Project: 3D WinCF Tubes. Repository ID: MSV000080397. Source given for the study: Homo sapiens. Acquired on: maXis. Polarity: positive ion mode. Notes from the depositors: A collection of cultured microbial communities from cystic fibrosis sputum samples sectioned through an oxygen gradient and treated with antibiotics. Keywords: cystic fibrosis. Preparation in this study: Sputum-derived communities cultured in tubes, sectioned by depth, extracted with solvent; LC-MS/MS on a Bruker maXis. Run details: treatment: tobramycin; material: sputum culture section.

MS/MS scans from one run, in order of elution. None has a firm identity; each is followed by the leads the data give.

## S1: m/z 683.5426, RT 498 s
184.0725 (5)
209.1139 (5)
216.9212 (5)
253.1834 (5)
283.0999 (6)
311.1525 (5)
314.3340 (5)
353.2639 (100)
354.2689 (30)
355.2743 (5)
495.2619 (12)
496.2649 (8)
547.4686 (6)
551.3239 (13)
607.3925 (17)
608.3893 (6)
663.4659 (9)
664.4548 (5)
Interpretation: Ion formula C38H76NaO8+; adduct and structure open. A better scan would help confirm this. Confidence 0.93.
Assigned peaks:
  353.2639 C19H38NaO4+
  209.1139 C10H18NaO3+

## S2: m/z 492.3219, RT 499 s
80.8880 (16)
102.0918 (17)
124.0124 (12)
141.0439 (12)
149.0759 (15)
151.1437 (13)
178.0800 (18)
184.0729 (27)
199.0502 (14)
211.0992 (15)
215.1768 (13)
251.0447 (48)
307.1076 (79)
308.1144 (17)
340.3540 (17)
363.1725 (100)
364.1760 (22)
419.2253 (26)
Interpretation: Best ion formula, uncertain: C28H47NO4P+. This ion alone may not settle the call. Confidence 0.70.
Assigned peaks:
  363.1725 C20H28O4P+ loss of C8H19N
  307.1076 C16H20O4P+ loss of C12H27N
  251.0447 C12H12O4P+
  215.1768 C16H23+
  199.0502 C9H12O3P+

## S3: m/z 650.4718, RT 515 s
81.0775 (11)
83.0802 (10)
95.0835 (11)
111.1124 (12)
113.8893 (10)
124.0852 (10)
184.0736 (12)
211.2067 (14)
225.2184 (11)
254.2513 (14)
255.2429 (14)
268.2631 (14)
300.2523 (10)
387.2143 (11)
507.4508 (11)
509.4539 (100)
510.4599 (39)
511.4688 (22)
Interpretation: Best ion formula, uncertain: C34H69NO8P+. Class: Glycerophospholipids. Confidence 0.85.
Assigned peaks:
  511.4688 C32H63O4+ loss of C2H6NO4P
  509.4539 C32H61O4+ loss of C2H8NO4P
  507.4508 C29H64O4P+ loss of C5H5NO4
  387.2143 C16H36O8P+
  300.2523 C17H34NO3+
  268.2631 C17H34NO+
  211.2067 C14H27O+

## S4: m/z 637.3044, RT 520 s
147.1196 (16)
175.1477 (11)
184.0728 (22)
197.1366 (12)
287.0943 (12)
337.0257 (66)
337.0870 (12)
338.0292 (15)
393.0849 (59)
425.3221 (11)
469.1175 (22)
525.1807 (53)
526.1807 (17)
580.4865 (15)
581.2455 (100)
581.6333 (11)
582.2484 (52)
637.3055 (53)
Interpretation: Tentative formulas, best first: C29H49O15+ (80% of fragment height). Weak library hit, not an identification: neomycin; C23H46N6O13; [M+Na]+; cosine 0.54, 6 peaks.

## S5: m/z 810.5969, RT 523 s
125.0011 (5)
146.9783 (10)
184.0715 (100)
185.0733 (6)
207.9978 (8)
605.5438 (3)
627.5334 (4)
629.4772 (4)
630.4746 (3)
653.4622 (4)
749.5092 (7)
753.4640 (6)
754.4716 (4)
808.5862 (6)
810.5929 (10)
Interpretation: Likely formula C46H84NO8P ([M+H]+, ion C46H85NO8P+). Class: Glycerophospholipids. Confidence 0.86.

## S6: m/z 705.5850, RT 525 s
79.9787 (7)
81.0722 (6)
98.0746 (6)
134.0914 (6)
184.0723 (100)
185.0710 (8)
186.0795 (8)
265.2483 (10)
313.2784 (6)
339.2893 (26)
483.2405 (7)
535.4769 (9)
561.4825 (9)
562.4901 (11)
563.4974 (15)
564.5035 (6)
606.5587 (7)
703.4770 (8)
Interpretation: Best ion formula, uncertain: C39H82N2O6P+. Confidence 0.58.
Assigned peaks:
  606.5587 C35H77NO4P+ loss of C4H5NO2

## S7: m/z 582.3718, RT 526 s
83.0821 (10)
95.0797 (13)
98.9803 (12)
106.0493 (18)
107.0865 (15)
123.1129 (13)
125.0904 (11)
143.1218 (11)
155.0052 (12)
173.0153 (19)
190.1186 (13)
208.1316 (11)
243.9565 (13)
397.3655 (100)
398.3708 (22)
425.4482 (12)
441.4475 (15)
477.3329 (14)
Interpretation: Best ion formula, uncertain: C28H57NO9P+. A better scan would help confirm this. Confidence 0.76.
Assigned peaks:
  477.3329 C25H50O6P+ loss of C3H7NO3
  397.3655 C25H49O3+ loss of C3H8NO6P
  208.1316 C12H18NO2+
  107.0865 C8H11+
  106.0493 C3H8NO3+

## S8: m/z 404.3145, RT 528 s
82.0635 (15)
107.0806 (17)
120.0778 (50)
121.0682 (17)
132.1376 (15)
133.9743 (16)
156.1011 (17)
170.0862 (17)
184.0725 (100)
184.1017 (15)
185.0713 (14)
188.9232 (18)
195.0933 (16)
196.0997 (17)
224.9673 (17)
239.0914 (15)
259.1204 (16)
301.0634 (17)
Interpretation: Low-mass fragments fit 132.1376 C7H18NO+, 107.0806 C3H11N2O2+.
